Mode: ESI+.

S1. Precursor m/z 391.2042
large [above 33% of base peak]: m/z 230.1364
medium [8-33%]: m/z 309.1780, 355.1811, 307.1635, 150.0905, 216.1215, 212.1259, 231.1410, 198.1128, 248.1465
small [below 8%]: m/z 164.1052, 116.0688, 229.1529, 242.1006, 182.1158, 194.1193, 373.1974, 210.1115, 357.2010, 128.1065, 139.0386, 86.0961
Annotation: Ion C17H31N2O8+, likely [M+H]+ of C17H30N2O8; structure open. Eluted at 97 s.

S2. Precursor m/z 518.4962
large [above 33% of base peak]: m/z 262.2554 [C18H32N+]
medium [8-33%]: m/z 280.2645 [C18H34NO+], 263.2575
small [below 8%]: m/z 236.2380 [C16H30N+], 250.2549 [C17H32N+], 264.2693 [C18H34N+], 515.4081, 251.2581, 265.2779
Annotation: A weak lead: Cer 34:2;O2, C34H65NO3, [M+H-H2O]+. A better scan would help confirm this. Estimated probability 0.52. Eluted at 621 s.

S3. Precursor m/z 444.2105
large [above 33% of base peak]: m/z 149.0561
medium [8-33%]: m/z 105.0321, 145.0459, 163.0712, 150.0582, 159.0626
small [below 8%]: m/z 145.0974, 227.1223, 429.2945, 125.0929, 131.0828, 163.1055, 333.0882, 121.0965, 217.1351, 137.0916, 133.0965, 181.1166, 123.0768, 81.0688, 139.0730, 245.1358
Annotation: Tentative composition C17H34NO12+. The call may need more than this one scan. Some main peaks are unassigned, so the spectrum may be mixed. Eluted at 304 s.

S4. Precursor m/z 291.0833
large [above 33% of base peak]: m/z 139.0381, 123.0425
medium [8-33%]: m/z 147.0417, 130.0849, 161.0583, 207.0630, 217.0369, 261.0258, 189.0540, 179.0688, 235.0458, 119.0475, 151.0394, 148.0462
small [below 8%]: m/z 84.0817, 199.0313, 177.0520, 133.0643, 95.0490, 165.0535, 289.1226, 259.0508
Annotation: Likely epicatechin, Oc1cc(O)c2c(c1)OC(c1ccc(O)c(O)c1)C(O)C2 (C15H14O6, [M+H]+). Eluted at 113 s.

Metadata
Organism: Homo sapiens
MS platform: maXis
Preparation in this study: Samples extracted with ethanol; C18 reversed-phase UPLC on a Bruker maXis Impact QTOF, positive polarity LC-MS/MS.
Method: C18 RP-UPLC maXis Impact positive mode
Clinical group: healthy late preterm infant
Material: feces
